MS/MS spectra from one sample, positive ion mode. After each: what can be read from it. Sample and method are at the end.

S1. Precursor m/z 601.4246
119.0845 8 C9H11+
121.1008 6 C9H13+
133.0997 10 C10H13+
135.0806 6 C9H11O+
145.1005 10 C11H13+
147.0820 9
151.0743 14 C9H11O2+
157.0993 8
159.1178 8
165.0901 49 C10H13O2+
171.1158 9 C13H15+
197.1318 7 C15H17+
203.1407 21
207.1364 7 C13H19O2+
221.1529 100 C14H21O2+
222.1570 14
287.1994 12 C19H27O2+
352.2422 6
367.2621 7 C25H35O2+
491.3557 7
583.4141 8 C40H55O3+ (H2O lost)
601.4255 13 C40H57O4+ (precursor)
What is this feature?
Ion formula probably C40H57O4+. Estimated probability 0.79. Eluted at 9.1 min.

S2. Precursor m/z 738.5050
95.0862 4 C7H11+
120.9673 11 C2H2O4P+
121.1000 6 C9H13+
123.1188 4
135.1145 4
164.0079 33 C2H8NNaO4P+
245.2259 4 C18H29+
263.2350 7
306.2750 10 C18H37NNaO+
308.2952 6 C20H38NO+
337.2743 10 C21H37O3+
575.5023 23
576.5073 9
597.4850 23
598.4875 11 C33H70NNaO4P+
599.5017 100
600.5067 37
601.5176 68
602.5204 15
695.4617 22 C37H69NaO8P+ (C2H5N lost)
696.4583 9 C36H68NNaO8P+ (C3H6 lost)
738.5051 33 C39H74NNaO8P+ (precursor)
What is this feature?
C39H74NNaO8P+; most likely C39H74NO8P as [M+Na]+. No structure assigned. Class: Glycerophospholipids. Estimated probability 0.81. Eluted at 9.0 min.

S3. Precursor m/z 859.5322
109.1020 2
135.1162 2
149.1313 2
151.1472 2
175.1488 3
184.0726 3
245.2267 3
262.0520 16
263.2366 8 C18H31O+
337.2750 7 C21H37O3+
338.2792 3
502.3294 2
575.5034 3
576.5087 2
599.3351 2
599.3860 2
599.5039 100 C39H67O4+
600.5067 44
601.5109 8
What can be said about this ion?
A weak lead: PI 36:4, C45H79O13P, [M+H]+. Estimated probability 0.59. Eluted at 9.3 min.

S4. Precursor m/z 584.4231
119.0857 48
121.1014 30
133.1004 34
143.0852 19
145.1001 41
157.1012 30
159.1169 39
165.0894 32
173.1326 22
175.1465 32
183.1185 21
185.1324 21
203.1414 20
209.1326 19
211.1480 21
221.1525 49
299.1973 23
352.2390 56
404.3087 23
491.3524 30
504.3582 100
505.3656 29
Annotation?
By mass alone: 173.1326 C13H17+, 159.1169 C12H15+, 157.1012 C12H13+, 143.0852 C11H11+, 133.1004 C10H13+, 121.1014 C9H13+, 119.0857 C9H11+. Eluted at 9.5 min.

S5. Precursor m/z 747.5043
95.0870 4
107.0834 5
121.1033 5
123.1148 6
147.1153 5 C11H15+
184.0747 13
225.2214 6 C15H29O+
261.2203 5 C18H29O+
263.2384 5
299.2598 5
307.2251 23 C19H31O3+
308.2302 4
335.2570 27 C21H35O3+
336.2612 7
337.2747 7 C21H37O3+
350.2696 5
561.4881 100 C36H65O4+
562.4915 32
563.4985 8 C36H67O4+
585.4522 8 C37H61O5+
602.5208 5
603.5269 15
Which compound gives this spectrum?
Ion formula probably C43H71O10+. Estimated probability 0.77. Eluted at 9.2 min.

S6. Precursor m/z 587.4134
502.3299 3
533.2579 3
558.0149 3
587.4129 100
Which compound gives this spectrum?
Composition C30H60NaO9+; not identified further. Another ion of the same compound would help confirm this. Eluted at 8.9 min.

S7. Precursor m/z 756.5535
95.0863 1
109.1004 1
123.1166 2
137.1318 1
184.0727 12 C5H15NO4P+
239.2368 5 C16H31O+
263.2364 5 C18H31O+
313.2737 5 C19H37O3+
326.2695 2
337.2736 5 C21H37O3+
350.2678 6 C21H36NO3+
393.2393 1
575.3896 1
575.5042 100
576.5068 26
577.5157 2
756.5551 1 C42H79NO8P+ (precursor)
What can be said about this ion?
Likely the lipid PC 34:3 (C42H78NO8P, [M+H]+). Estimated probability 0.88. Eluted at 9.3 min.

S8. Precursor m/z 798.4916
86.0976 8
137.0576 10
146.9815 49
184.0722 100 C5H15NO4P+
185.0746 19
249.1818 15
277.1791 96 C17H25O3+
278.1844 15
295.1915 11
320.2194 9 C19H30NO3+
351.2132 9 C20H31O5+
502.3271 65 C26H49NO6P+
503.3327 10
599.5026 36 C39H67O4+
611.4310 92
612.4365 22
613.4396 10
621.4880 76
657.4700 46 C40H65O7+
658.4736 19
661.4258 8
745.4760 50
Best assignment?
Ion formula probably C42H73NO11P+. Estimated probability 0.53. Eluted at 8.6 min.

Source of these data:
Source given for the study: food metagenome
Instrument: maXis
Study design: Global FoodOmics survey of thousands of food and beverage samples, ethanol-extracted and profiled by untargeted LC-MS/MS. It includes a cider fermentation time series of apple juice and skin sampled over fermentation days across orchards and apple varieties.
Material: food
Method: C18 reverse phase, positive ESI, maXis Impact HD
Title: GFOP - Food - Plate1-26;28
Tags: Food, Global FoodOmics, GFOP, Beverage
Accession: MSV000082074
